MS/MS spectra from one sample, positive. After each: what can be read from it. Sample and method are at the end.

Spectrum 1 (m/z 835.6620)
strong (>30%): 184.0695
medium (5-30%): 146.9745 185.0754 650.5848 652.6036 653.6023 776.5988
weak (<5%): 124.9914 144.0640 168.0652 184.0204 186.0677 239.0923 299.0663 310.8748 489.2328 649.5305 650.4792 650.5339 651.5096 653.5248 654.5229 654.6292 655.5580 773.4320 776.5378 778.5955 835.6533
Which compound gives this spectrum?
Best ion formula, uncertain: C49H92N2O6P+. Retention 7.3 min.

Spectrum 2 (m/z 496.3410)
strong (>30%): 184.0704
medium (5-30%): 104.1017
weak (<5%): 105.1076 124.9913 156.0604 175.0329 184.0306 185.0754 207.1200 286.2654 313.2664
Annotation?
Ion formula C24H51NO7P+; adduct and structure open. This scan alone may not settle the call. Retention 5.9 min.

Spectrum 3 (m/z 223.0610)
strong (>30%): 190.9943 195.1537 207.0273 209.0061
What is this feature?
Reads as siloxane background ion. This scan alone may not settle the call. Estimated probability 0.93. Retention 4.7 min.

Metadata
Instrument: maXis
Sample: method: positive mode LC-MS/MS, maXis; run type: blank
Study: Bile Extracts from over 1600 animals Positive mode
